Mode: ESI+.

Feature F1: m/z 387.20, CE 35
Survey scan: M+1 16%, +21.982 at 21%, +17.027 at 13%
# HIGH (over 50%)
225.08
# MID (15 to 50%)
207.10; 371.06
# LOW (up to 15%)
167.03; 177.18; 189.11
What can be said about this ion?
Ion formula probably C19H31O8+. The call may need more than this one scan. tR 29.6 min.

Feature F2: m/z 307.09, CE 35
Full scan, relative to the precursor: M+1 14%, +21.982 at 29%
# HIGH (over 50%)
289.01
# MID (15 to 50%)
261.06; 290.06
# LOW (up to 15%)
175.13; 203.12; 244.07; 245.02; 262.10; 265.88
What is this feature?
Ion formula probably C17H16NaO4+. The call may need more than this one scan. tR 29.8 min.

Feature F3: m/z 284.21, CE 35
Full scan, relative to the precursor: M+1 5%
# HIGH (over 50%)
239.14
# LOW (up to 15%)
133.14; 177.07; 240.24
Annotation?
Ion formula probably C12H30NO6+. The call may need more than this one scan. tR 30.1 min.

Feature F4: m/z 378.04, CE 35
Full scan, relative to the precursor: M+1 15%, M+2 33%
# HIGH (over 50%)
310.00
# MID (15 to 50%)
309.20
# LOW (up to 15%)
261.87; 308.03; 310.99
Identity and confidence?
Ion formula probably C15H17Cl3N3O2+. What was isolated is the M+2 isotope of that ion. tR 30.2 min.

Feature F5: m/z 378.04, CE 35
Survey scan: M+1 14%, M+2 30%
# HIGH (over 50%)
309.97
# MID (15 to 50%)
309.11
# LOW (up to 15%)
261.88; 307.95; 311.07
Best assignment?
[M+H]+ of C15H16Cl3N3O2, probably Prochloraz, CCCN(CCOc1c(Cl)cc(Cl)cc1Cl)C(=O)n1ccnc1. Likely class: Phenol ethers. What was isolated is the M+2 isotope of that ion. (p = 0.82). tR 30.3 min.

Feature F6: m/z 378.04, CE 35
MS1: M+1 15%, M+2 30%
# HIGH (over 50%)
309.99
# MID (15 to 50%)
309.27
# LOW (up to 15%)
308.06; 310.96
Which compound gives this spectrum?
Composition C15H17Cl3N3O2+; not identified further. What was isolated is the M+2 isotope of that ion. tR 30.3 min.

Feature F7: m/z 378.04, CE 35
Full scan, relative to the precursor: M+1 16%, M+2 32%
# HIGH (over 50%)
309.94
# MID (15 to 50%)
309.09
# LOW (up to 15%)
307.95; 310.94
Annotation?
Composition C15H17Cl3N3O2+; not identified further. What was isolated is the M+2 isotope of that ion. tR 30.4 min.

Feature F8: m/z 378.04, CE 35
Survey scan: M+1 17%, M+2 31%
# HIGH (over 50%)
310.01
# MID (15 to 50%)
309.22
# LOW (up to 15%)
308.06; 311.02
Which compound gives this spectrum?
Ion formula probably C15H17Cl3N3O2+. What was isolated is the M+2 isotope of that ion. tR 30.5 min.

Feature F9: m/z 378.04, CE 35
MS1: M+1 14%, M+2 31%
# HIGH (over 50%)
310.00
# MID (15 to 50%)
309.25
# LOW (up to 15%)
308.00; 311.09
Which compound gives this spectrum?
Ion formula probably C15H17Cl3N3O2+. What was isolated is the M+2 isotope of that ion. tR 30.6 min.

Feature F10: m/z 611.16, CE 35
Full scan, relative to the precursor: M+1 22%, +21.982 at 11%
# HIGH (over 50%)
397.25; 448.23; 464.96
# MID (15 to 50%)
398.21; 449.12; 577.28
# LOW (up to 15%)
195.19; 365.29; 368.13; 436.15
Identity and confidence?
Composition C27H31O16+; not identified further. This scan alone may not settle the call. tR 31.6 min.

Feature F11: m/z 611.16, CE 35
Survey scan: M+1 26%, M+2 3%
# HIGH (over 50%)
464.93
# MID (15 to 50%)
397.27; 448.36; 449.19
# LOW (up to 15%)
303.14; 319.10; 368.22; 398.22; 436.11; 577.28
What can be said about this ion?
Composition C27H31O16+; not identified further. This scan alone may not settle the call. tR 31.7 min.

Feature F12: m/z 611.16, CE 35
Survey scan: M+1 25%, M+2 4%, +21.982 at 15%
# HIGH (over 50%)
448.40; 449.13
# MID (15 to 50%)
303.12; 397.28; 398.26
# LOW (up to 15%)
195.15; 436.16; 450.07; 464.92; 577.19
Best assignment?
Ion formula probably C27H31O16+. This scan alone may not settle the call. tR 31.9 min.

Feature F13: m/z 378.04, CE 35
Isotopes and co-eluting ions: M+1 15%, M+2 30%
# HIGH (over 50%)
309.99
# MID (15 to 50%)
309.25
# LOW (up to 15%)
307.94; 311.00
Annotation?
[M+H]+ of C15H16Cl3N3O2, probably Prochloraz, CCCN(CCOc1c(Cl)cc(Cl)cc1Cl)C(=O)n1ccnc1. What was isolated is the M+2 isotope of that ion. (p = 0.83). tR 31.9 min.

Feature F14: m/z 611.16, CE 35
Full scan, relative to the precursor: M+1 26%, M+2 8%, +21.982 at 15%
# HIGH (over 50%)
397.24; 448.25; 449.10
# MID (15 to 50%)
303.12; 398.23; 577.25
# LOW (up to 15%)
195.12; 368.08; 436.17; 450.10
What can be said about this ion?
Ion formula probably C27H31O16+. This scan alone may not settle the call. tR 32.0 min.

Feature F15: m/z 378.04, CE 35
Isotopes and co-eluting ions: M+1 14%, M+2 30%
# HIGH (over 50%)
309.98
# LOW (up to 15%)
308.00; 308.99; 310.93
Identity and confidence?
Ion formula probably C15H17Cl3N3O2+. What was isolated is the M+2 isotope of that ion. tR 32.0 min.

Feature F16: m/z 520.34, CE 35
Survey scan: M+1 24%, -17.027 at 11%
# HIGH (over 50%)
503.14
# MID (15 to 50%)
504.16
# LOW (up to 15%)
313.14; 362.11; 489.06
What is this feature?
Ion formula probably C22H50NO12+. The call may need more than this one scan. tR 32.1 min.

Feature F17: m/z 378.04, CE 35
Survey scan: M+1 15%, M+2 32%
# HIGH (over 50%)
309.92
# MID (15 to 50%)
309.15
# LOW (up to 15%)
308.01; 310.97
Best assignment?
Ion formula probably C15H17Cl3N3O2+. What was isolated is the M+2 isotope of that ion. tR 32.2 min.

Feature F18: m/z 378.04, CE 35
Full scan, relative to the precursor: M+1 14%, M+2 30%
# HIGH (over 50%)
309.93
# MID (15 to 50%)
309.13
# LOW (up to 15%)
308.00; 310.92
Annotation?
Ion formula probably C15H17Cl3N3O2+. What was isolated is the M+2 isotope of that ion. tR 32.3 min.

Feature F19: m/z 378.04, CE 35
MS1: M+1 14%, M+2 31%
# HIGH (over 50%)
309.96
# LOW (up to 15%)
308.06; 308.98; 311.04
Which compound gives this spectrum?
Ion formula probably C15H17Cl3N3O2+. What was isolated is the M+2 isotope of that ion. tR 32.4 min.

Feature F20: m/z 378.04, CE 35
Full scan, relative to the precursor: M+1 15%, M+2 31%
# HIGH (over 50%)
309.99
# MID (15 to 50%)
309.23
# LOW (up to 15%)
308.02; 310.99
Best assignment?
[M+H]+ of C15H16Cl3N3O2, probably Prochloraz, CCCN(CCOc1c(Cl)cc(Cl)cc1Cl)C(=O)n1ccnc1. What was isolated is the M+2 isotope of that ion. (p = 0.84). tR 32.5 min.

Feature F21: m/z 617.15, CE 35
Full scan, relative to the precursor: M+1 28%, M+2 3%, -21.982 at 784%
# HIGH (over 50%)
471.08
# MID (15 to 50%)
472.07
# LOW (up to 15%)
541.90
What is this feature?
Composition C27H30NaO15+; not identified further. Another ion of the same compound would help confirm this. tR 33.2 min.

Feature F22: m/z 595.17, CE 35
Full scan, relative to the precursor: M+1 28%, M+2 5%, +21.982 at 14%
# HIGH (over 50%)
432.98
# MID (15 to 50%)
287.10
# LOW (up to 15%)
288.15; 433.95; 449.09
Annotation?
Composition C27H31O15+; not identified further. This scan alone may not settle the call. tR 33.2 min.

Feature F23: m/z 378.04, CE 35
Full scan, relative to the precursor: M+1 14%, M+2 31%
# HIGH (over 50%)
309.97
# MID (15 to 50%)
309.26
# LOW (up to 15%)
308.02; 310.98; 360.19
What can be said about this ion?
Ion formula probably C15H17Cl3N3O2+. What was isolated is the M+2 isotope of that ion. tR 33.2 min.

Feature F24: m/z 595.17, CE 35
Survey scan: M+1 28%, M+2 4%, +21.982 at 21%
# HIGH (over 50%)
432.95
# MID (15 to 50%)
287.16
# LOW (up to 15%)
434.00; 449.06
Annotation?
Composition C27H31O15+; not identified further. This scan alone may not settle the call. tR 33.3 min.

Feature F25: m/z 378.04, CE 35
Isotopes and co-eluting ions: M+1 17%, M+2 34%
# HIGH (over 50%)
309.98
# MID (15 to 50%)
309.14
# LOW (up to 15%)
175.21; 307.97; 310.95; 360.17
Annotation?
Ion formula probably C15H17Cl3N3O2+. What was isolated is the M+2 isotope of that ion. tR 33.3 min.

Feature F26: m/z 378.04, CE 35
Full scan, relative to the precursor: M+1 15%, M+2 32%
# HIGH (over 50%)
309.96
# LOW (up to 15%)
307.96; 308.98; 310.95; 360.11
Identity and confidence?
Ion formula probably C15H17Cl3N3O2+. What was isolated is the M+2 isotope of that ion. tR 33.4 min.

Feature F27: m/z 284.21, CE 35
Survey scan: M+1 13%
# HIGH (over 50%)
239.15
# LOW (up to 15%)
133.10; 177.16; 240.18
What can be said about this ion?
Ion formula probably C12H30NO6+. The call may need more than this one scan. tR 33.4 min.

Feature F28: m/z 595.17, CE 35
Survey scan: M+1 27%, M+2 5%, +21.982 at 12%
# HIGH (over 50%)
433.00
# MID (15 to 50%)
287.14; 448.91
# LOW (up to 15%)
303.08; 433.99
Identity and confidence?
Composition C27H31O15+; not identified further. This scan alone may not settle the call. tR 33.7 min.

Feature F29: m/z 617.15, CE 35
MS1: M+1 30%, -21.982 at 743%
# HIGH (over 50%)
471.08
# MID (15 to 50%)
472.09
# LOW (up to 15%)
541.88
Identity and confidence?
Composition C27H30NaO15+; not identified further. Another ion of the same compound would help confirm this. tR 33.8 min.

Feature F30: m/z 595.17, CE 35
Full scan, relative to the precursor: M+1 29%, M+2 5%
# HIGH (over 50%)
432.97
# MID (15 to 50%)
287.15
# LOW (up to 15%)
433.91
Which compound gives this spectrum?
Composition C27H31O15+; not identified further. This scan alone may not settle the call. tR 33.8 min.

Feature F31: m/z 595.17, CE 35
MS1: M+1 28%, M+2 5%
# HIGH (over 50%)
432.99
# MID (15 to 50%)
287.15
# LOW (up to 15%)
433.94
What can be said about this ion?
Composition C27H31O15+; not identified further. This scan alone may not settle the call. tR 34.0 min.

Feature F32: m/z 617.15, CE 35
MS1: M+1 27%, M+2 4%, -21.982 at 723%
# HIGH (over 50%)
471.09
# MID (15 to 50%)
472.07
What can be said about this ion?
C27H30NaO15+; most likely C27H30O15 as [M+Na]+. No structure assigned. Another ion of the same compound would help confirm this. (p = 0.79). tR 34.1 min.

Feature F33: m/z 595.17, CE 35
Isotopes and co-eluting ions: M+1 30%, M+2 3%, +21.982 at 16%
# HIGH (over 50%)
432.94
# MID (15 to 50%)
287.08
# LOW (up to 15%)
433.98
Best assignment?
Composition C27H31O15+; not identified further. This scan alone may not settle the call. tR 34.1 min.

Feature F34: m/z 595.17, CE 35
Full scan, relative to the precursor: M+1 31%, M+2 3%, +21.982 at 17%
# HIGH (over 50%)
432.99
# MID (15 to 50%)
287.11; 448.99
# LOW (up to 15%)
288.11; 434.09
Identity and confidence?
Composition C27H31O15+; not identified further. This scan alone may not settle the call. tR 34.2 min.

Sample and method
Source given for the study: Lotus japonicus
Mass spectrometer: LTQ-FT (Thermo Fisher Scientific)
Sample metadata: tissue: stem; ecotype: MG-20; organism: Lotus japonicus
Title: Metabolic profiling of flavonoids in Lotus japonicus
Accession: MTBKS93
